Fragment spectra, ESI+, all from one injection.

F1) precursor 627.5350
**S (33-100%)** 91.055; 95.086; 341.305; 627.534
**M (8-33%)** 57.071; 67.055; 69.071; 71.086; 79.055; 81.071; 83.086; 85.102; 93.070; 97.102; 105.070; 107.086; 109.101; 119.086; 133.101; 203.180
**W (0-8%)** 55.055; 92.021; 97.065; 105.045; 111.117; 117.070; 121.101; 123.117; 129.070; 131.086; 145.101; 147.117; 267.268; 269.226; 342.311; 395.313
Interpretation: Ion formula probably C41H71O4+. It comes off at 13.7 min.
Fragment ions: 627.534 = C41H71O4+ precursor | 341.305 = C21H41O3+ | 269.226 = C20H29+ | 267.268 = C18H35O+ | 203.180 = C15H23+ | 147.117 = C11H15+ | 145.101 = C11H13+ | 133.101 = C10H13+ | 131.086 = C10H11+ | 129.070 = C10H9+ | 123.117 = C9H15+ | 121.101 = C9H13+ | 119.086 = C9H11+ | 117.070 = C9H9+ | 111.117 = C8H15+ | 109.101 = C8H13+ | 107.086 = C8H11+ | 105.070 = C8H9+ | 97.102 = C7H13+ | 97.065 = C6H9O+ | 95.086 = C7H11+ | 93.070 = C7H9+ | 91.055 = C7H7+ | 85.102 = C6H13+ | 83.086 = C6H11+ | 81.071 = C6H9+ | 79.055 = C6H7+ | 71.086 = C5H11+ | 69.071 = C5H9+ | 67.055 = C5H7+ | 57.071 = C4H9+ | 55.055 = C4H7+

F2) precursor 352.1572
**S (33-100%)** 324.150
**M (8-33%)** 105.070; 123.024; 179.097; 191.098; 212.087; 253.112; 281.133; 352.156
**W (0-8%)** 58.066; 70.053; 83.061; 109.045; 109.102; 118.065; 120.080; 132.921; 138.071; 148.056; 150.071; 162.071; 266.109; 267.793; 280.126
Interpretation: By mass alone: 105.070 C8H9+, 83.061 C4H7N2+. It comes off at 13.8 min.

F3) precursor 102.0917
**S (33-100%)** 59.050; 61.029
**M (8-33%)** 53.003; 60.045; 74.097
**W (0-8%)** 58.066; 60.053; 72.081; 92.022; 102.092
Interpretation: Ion formula probably C5H12NO+. It comes off at 13.8 min.
Fragment ions: 102.092 = C5H12NO+ precursor | 74.097 = C4H12N+ (loss of CO) | 60.045 = C2H6NO+ (loss of C3H6) | 59.050 = C3H7O+ (loss of C2H5N) | 58.066 = C3H8N+ (loss of C2H4O)

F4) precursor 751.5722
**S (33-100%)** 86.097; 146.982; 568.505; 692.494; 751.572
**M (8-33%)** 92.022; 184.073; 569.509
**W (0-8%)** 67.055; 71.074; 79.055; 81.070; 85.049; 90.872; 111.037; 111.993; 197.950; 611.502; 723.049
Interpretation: The ion is C41H81N2NaO6P+. It comes off at 13.9 min.

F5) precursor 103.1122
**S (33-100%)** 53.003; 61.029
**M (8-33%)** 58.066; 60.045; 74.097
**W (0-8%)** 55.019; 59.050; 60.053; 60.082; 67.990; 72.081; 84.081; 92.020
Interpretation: By mass alone: 74.097 C4H12N+, 60.082 C3H10N+. It comes off at 13.9 min.

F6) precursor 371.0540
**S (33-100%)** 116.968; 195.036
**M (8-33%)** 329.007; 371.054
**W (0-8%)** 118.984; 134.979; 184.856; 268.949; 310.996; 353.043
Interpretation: Reads as metal adduct ion. It comes off at 14.0 min.

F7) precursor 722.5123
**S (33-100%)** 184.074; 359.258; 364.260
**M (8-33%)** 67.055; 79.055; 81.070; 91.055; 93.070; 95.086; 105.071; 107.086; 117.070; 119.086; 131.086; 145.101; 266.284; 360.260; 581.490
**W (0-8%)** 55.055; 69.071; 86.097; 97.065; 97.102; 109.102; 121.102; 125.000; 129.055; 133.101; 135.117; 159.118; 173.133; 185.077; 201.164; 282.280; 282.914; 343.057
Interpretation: The ion is C41H73NO7P+. It comes off at 14.0 min.
Fragment ions: 282.280 = C18H36NO+ | 184.074 = C5H15NO4P+ | 173.133 = C13H17+ | 159.118 = C12H15+ | 145.101 = C11H13+ | 133.101 = C10H13+ | 131.086 = C10H11+ | 125.000 = C2H6O4P+ | 121.102 = C9H13+ | 119.086 = C9H11+ | 117.070 = C9H9+ | 109.102 = C8H13+ | 107.086 = C8H11+ | 105.071 = C8H9+ | 97.102 = C7H13+ | 97.065 = C6H9O+ | 95.086 = C7H11+ | 93.070 = C7H9+ | 91.055 = C7H7+ | 86.097 = C5H12N+ | 81.070 = C6H9+ | 79.055 = C6H7+ | 69.071 = C5H9+ | 67.055 = C5H7+

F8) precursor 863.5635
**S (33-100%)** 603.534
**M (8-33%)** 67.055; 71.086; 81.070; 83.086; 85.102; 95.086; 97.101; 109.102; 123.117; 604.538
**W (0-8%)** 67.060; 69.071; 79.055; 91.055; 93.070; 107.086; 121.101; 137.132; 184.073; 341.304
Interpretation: The ion is C45H84O13P+. It comes off at 14.0 min.
Fragment ions: 123.117 = C9H15+ | 109.102 = C8H13+ | 97.101 = C7H13+ | 95.086 = C7H11+ | 93.070 = C7H9+ | 91.055 = C7H7+ | 85.102 = C6H13+ | 83.086 = C6H11+ | 81.070 = C6H9+ | 79.055 = C6H7+ | 71.086 = C5H11+ | 69.071 = C5H9+ | 67.055 = C5H7+

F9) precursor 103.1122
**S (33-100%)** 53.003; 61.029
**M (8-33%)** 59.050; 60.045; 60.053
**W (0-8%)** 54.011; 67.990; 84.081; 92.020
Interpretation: By mass alone: 59.050 C3H7O+. It comes off at 14.1 min.

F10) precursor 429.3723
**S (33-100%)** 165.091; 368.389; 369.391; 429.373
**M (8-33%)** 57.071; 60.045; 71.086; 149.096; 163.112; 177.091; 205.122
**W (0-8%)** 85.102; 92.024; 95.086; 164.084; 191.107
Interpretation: Ion formula probably C29H49O2+. Some main peaks are unassigned, so the spectrum may be mixed. It comes off at 14.3 min.

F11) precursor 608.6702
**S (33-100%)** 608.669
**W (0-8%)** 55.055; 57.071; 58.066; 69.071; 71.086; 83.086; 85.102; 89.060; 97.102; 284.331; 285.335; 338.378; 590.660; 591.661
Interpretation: The ion is C41H86NO+. It comes off at 14.3 min.
Fragment ions: 608.669 = C41H86NO+ precursor | 338.378 = C23H48N+ | 97.102 = C7H13+ | 85.102 = C6H13+ | 83.086 = C6H11+ | 71.086 = C5H11+ | 69.071 = C5H9+ | 58.066 = C3H8N+ | 57.071 = C4H9+ | 55.055 = C4H7+

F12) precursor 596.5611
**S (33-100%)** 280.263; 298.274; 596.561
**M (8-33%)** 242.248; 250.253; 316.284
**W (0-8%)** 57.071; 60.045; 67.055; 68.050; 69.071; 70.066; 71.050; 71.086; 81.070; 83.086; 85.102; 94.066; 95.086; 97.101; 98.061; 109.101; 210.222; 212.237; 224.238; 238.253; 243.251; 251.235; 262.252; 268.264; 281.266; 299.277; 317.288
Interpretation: Ion formula probably C37H74NO4+. It comes off at 14.3 min.

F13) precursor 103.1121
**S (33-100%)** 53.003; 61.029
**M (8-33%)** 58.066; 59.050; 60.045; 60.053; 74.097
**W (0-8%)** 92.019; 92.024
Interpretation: By mass alone: 74.097 C4H12N+, 58.066 C3H8N+. It comes off at 14.4 min.

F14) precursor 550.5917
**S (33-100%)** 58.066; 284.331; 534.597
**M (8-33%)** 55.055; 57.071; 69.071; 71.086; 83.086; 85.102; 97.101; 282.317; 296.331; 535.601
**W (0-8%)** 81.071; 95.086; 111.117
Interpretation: The ion is C37H76NO+. It comes off at 14.4 min.
Fragment ions: 282.317 = C19H40N+ | 97.101 = C7H13+ | 85.102 = C6H13+ | 83.086 = C6H11+ | 71.086 = C5H11+ | 69.071 = C5H9+ | 58.066 = C3H8N+ | 57.071 = C4H9+ | 55.055 = C4H7+

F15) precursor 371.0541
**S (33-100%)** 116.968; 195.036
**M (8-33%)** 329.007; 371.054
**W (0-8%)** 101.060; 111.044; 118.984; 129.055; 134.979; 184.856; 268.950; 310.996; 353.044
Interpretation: Reads as metal adduct ion. It comes off at 14.4 min.

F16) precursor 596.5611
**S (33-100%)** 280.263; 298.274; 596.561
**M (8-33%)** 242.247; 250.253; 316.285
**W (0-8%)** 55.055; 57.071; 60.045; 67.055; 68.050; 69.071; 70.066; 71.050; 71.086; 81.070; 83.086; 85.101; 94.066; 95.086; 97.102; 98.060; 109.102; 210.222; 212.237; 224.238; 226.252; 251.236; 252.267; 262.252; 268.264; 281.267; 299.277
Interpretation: Ion formula probably C37H74NO4+. It comes off at 14.5 min.

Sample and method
Species: Homo sapiens
Acquired on: Q-Exactive MS
Study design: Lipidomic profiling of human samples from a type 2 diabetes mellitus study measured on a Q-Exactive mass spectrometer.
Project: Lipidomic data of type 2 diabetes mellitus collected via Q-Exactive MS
Tags: metabolomics
